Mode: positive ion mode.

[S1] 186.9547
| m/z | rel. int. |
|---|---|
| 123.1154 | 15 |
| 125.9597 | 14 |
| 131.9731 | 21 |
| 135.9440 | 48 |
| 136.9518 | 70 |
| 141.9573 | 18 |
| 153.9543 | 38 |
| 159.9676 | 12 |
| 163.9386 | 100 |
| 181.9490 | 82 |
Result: Reads as inorganic or metal-containing ion. tR 14.6 min.

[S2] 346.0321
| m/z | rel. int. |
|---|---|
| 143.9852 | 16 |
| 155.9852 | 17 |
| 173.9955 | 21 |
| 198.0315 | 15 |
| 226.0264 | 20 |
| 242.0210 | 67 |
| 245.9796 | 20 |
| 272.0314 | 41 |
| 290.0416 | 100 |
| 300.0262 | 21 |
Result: Probably not a sample metabolite as such: iron adduct ion, FeC12H18O8+. tR 14.6 min.

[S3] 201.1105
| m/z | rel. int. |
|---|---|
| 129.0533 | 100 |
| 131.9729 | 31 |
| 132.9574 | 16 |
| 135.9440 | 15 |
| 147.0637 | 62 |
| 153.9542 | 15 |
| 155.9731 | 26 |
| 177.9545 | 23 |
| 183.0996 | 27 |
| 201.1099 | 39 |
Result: Mass differences fit H2O to 183.0996. Fragment formulas: 183.0996 C10H15O3+, 147.0637 C6H11O4+, 129.0533 C6H9O3+. C10H17O4+; most likely C10H16O4 as [M+H]+. No structure assigned. tR 14.6 min.

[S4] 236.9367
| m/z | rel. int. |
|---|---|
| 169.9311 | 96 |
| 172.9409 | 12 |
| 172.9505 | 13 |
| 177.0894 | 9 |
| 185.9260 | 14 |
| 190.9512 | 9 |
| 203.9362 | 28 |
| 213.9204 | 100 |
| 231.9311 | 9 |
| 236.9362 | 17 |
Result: Reads as inorganic or metal-containing ion. tR 14.6 min.

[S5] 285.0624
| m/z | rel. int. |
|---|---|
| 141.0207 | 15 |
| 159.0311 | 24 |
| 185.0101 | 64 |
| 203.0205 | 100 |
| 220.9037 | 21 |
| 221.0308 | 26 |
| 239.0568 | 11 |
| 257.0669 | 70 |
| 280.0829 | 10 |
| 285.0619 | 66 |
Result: Reads as metal adduct ion. tR 14.6 min.

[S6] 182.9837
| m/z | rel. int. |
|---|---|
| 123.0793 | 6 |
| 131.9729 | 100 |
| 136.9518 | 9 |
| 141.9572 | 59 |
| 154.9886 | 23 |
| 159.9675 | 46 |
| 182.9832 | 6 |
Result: Reads as inorganic or metal-containing ion. tR 14.6 min.

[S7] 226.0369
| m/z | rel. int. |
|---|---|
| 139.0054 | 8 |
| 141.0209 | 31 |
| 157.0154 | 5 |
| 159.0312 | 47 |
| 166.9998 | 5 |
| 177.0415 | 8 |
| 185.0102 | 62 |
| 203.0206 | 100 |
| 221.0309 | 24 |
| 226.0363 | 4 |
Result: Probably not a sample metabolite as such: calcium adduct ion, CaC8H12NO4+. tR 14.6 min.

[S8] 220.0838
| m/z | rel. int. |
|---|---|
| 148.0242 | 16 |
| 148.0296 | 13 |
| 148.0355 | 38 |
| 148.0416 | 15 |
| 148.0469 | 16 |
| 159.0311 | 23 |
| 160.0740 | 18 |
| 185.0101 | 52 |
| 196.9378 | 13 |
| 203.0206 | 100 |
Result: Probably not a sample metabolite as such: calcium adduct ion, CaC7H18NO4+. tR 14.6 min.

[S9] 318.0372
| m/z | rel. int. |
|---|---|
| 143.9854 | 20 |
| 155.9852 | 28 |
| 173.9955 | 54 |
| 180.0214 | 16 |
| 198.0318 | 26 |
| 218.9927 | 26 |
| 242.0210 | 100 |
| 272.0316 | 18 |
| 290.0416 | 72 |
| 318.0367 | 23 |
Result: Probably not a sample metabolite as such: iron adduct ion, FeC11H18O7+. tR 14.6 min.

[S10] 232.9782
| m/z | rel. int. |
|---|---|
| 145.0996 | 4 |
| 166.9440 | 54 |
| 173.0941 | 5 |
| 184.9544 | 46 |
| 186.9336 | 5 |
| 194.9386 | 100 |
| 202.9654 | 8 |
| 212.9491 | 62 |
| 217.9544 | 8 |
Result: Reads as inorganic or metal-containing ion. tR 14.6 min.

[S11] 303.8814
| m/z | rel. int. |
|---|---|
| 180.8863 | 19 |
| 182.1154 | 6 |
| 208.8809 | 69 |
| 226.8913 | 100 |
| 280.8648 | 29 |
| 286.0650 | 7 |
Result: Reads as inorganic or metal-containing ion. tR 14.6 min.

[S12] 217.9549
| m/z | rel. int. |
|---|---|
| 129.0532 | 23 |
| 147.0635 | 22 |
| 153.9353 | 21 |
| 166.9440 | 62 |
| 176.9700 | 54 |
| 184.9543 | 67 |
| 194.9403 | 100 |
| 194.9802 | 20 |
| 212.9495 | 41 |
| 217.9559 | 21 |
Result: Reads as inorganic or metal-containing ion. tR 14.7 min.

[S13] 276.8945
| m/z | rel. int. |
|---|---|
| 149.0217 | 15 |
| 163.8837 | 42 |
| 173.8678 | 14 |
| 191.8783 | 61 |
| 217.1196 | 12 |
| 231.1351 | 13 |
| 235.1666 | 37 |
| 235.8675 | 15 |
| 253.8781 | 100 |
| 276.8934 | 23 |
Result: Reads as metal adduct ion. tR 14.7 min.

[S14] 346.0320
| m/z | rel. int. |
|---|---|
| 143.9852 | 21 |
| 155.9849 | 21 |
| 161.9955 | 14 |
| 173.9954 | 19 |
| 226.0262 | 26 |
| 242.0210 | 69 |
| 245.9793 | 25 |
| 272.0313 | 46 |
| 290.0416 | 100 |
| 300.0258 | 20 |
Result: Probably not a sample metabolite as such: iron adduct ion, FeC12H18O8+. tR 14.7 min.

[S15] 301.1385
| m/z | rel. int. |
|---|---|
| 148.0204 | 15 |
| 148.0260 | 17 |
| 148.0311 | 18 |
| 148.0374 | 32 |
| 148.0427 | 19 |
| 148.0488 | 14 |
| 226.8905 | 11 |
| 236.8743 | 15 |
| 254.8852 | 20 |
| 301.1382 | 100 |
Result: Low-mass fragments fit 148.0488 C7H6N3O+. tR 14.7 min.

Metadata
Listed for the study as a whole: Synechococcus, environmental samples
Instrument: Orbitrap Fusion
Study design: Interlaboratory comparison of LC-MS analysis of marine dissolved organic matter and algal extracts. Samples include an algal extract, a marine DOM sample and dilutions of the algal extract in the marine DOM matrix, measured in positive mode.
Preparation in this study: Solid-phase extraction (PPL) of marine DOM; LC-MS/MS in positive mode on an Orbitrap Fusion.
Sample metadata: method: positive mode MS2, Orbitrap Fusion; material: algal extract diluted in marine DOM
Study: DOM Interlab-LCMS 2021 - lab20
MassIVE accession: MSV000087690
